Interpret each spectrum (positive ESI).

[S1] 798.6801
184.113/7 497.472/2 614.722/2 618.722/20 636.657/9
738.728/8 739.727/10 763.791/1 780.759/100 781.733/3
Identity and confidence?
Composition C47H92NO8+; not identified further. A better scan would help confirm this. Some main peaks are unassigned, so the spectrum may be mixed. Eluted at 1444 s.

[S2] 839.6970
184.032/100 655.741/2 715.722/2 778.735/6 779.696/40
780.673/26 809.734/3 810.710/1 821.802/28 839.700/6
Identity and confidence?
Ion C49H96N2O6P+, likely [M+H]+ of C49H95N2O6P; structure open. A better scan would help confirm this. Eluted at 1403 s.

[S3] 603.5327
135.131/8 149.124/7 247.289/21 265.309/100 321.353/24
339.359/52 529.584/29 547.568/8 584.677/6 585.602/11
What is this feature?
Tentative composition C39H71O4+. A better scan would help confirm this. Eluted at 1407 s.

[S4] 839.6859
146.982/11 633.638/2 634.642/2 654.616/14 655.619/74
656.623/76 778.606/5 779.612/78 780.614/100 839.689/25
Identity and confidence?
Tentative composition C47H95N2NaO6P+. What was isolated is the M+2 isotope of that ion. Eluted at 1461 s.

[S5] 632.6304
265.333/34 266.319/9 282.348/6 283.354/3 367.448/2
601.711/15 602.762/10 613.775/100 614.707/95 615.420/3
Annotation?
Reads as inorganic or metal-containing ion. Eluted at 1472 s.

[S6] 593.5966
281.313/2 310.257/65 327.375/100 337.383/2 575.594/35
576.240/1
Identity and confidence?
Tentative composition C38H77N2O2+. A better scan would help confirm this. Eluted at 1438 s.

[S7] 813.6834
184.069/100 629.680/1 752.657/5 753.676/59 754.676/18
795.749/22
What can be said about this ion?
Tentative composition C47H94N2O6P+. Eluted at 1422 s.

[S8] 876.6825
184.061/100(C8H10NO4+) 526.357/20 590.534/6 601.435/1 795.672/2
796.715/1 816.707/6 817.684/3 823.741/1 825.747/1
What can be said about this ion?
Ion C52H95NO7P+, likely [M+H]+ of C52H94NO7P; structure open. A better scan would help confirm this. Eluted at 1426 s.

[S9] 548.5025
99.044/7(C5H7O2+) 107.049/100(C7H7O+) 149.059/62(C9H9O2+) 163.111/16(C11H15O+) 167.070/8(C9H11O3+)
264.268/10(C18H34N+) 308.293/7(C20H38NO+) 417.315/7 426.315/7 530.525/12
Annotation?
[M+NH4]+ of C35H62O3; probably Irganox 1076, CCCCCCCCCCCCCCCCCCOC(=O)CCc1cc(C(C)(C)C)c(O)c(C(C)(C)C)c1 or a near isomer. Class: Fatty Acyls. Eluted at 1409 s.
Candidates for C35H62O3 [M+NH4]+, with the chance of each: Irganox 1076, CCCCCCCCCCCCCCCCCCOC(=O)CCc1cc(C(C)(C)C)c(O)c(C(C)(C)C)c1 0.38; docosyl 3-(3-tert-butyl-4-hydroxyphenyl)propanoate, CCCCCCCCCCCCCCCCCCCCCCOC(=O)CCc1ccc(O)c(C(C)(C)C)c1 0.13; hexacosyl 3-(4-hydroxyphenyl)propanoate, CCCCCCCCCCCCCCCCCCCCCCCCCCOC(=O)CCc1ccc(O)cc1 0.07; CCCCCCCCCCCCCCC(CCC)OC(=O)CCc1cc(C(C)(C)C)c(O)c(C(C)(C)C)c1 0.04; CCCCCCCCCCCC(CCCCCC)OC(=O)CCc1cc(C(C)(C)C)c(O)c(C(C)(C)C)c1 0.04; other 0.34

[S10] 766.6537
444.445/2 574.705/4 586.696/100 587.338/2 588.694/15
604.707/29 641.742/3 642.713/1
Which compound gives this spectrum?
Composition C46H88NO7+; not identified further. A better scan would help confirm this. Some main peaks are unassigned, so the spectrum may be mixed. Eluted at 1414 s.

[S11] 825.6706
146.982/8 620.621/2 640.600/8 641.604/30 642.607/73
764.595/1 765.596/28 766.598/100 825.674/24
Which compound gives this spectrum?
Likely the lipid SM 41:1;O2 (C46H93N2O6P, [M+Na]+). What was isolated is the M+2 isotope of that ion. Eluted at 1431 s.

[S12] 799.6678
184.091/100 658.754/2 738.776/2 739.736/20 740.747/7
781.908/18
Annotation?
Composition C46H92N2O6P+; not identified further. A better scan would help confirm this. Some main peaks are unassigned, so the spectrum may be mixed. Eluted at 1388 s.

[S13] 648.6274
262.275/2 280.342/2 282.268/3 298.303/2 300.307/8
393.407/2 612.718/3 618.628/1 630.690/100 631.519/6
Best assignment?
Composition C42H82NO3+; not identified further. A better scan would help confirm this. Some main peaks are unassigned, so the spectrum may be mixed. Eluted at 1470 s.

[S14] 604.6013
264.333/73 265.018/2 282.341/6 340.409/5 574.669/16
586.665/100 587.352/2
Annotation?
Tentative composition C40H78NO2+. A better scan would help confirm this. Some main peaks are unassigned, so the spectrum may be mixed. Eluted at 1472 s.

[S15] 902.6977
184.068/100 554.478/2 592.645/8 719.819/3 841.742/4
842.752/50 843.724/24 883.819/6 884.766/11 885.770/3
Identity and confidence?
Tentative composition C54H97NO7P+. A better scan would help confirm this. Some main peaks are unassigned, so the spectrum may be mixed. Eluted at 1419 s.

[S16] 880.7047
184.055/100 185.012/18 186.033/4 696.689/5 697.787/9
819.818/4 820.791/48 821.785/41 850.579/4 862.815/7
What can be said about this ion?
Tentative composition C52H97NO7P+. What was isolated is the M+2 isotope of that ion. Eluted at 1446 s.

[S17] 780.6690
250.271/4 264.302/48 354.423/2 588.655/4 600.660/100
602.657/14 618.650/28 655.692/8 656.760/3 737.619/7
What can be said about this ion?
Composition C47H90NO7+; not identified further. A better scan would help confirm this. Eluted at 1444 s.

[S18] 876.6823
184.040/100(C11H6NO2+) 528.347/2 592.516/2 637.505/2 692.706/3
693.632/3 815.685/2 816.693/27 817.671/13(C50H92NO5P+•) 858.817/2
Identity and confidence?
Likely the lipid PC O-44:6 (C52H94NO7P, [M+H]+). A better scan would help confirm this. Eluted at 1401 s.

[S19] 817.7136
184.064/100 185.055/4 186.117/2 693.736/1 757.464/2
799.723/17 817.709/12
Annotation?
Likely the lipid SM 42:0;O2 (C47H97N2O6P, [M+H]+). A better scan would help confirm this. Eluted at 1479 s.

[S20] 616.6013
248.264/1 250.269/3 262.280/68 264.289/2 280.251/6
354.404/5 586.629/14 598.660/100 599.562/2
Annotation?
Composition C41H78NO2+; not identified further. A better scan would help confirm this. Some main peaks are unassigned, so the spectrum may be mixed. Eluted at 1455 s.

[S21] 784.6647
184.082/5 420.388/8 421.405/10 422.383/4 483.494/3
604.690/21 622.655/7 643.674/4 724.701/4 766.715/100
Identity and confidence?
Tentative composition C46H90NO8+. A better scan would help confirm this. Some main peaks are unassigned, so the spectrum may be mixed. Eluted at 1414 s.

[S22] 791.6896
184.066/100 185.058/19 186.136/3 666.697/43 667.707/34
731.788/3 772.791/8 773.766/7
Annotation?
Tentative composition C45H94N2O6P+. What was isolated is the M+2 isotope of that ion. Eluted at 1420 s.

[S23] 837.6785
146.982/11(C2H5NaO4P+) 614.623/2 632.634/2 654.616/100 655.620/8
778.607/43(C44H86NNaO6P+ loss of C3H9N) 779.613/4 837.682/3(C47H95N2NaO6P+ (precursor))
Best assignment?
Likely the lipid SM 42:1;O2 (C47H95N2O6P, [M+Na]+). Eluted at 1456 s.

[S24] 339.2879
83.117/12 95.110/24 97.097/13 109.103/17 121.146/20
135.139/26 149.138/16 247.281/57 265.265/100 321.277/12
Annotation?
Tentative composition C21H39O3+. A better scan would help confirm this. Eluted at 1407 s.

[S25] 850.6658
184.075/100(C12H10NO+) 502.428/2 564.451/3 588.557/1 667.648/1
789.593/2 790.661/27(C49H91O5P+•) 791.670/12 821.791/2 832.839/1
What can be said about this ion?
Likely the lipid PC O-42:5 (C50H92NO7P, [M+H]+). Eluted at 1390 s.

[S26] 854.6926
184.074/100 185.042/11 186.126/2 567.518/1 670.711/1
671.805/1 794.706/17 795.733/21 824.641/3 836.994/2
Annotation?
Tentative composition C50H95NO7P+. What was isolated is the M+2 isotope of that ion. Eluted at 1442 s.

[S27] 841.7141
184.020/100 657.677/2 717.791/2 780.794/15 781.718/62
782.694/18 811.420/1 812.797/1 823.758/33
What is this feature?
Tentative composition C49H98N2O6P+. A better scan would help confirm this. Eluted at 1464 s.

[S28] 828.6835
184.060/100(C8H10NO4+) 632.780/4 633.780/4 768.763/5 769.804/2
798.420/52 799.369/24 810.783/4 811.627/4 818.893/3
Best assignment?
Ion C48H95NO7P+, likely [M+H]+ of C48H94NO7P; structure open. A better scan would help confirm this. Eluted at 1453 s.

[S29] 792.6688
252.269/12(C17H34N+) 264.268/100(C18H34N+) 265.272/6 266.284/1 282.279/12(C18H36NO+)
600.608/1 612.608/2 614.624/5(C42H80NO+) 630.619/3 792.658/1
What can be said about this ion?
Likely the lipid HexCer 42:2;O2 (C48H91NO8, [M+H-H2O]+). Eluted at 1412 s.

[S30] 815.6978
184.097/100(C9H14NO3+) 185.150/5 186.076/2 691.711/3 755.779/3
756.744/1 785.254/1 785.888/6 796.731/2 797.787/16
Annotation?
Tentatively the lipid SM 42:1;O2 (C47H96N2O6P, [M]+). A better scan would help confirm this. Eluted at 1423 s.

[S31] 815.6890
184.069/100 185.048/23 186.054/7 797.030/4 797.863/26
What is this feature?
Tentative composition C47H94N2O6P+. What was isolated is the M+2 isotope of that ion. Eluted at 1411 s.

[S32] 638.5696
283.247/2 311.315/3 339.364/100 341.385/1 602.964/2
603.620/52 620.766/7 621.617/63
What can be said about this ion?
Tentative composition C39H76NO5+. A better scan would help confirm this. Some main peaks are unassigned, so the spectrum may be mixed. Eluted at 1404 s.

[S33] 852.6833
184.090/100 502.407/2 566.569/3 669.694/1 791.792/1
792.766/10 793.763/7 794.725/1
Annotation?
Tentative composition C50H95NO7P+. A better scan would help confirm this. Eluted at 1439 s.

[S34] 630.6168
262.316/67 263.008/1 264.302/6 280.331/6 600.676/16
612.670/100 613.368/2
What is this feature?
Composition C42H80NO2+; not identified further. A better scan would help confirm this. Some main peaks are unassigned, so the spectrum may be mixed. Eluted at 1478 s.

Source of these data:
Sample origin: Homo sapiens
Mass spectrometer: LTQ Velos ETD
Study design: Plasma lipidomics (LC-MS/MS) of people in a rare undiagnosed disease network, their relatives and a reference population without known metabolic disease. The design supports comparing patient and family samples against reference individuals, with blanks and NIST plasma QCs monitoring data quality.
Material: blood plasma
Clinical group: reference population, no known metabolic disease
Method: LC-MS/MS lipidomics positive mode
Study: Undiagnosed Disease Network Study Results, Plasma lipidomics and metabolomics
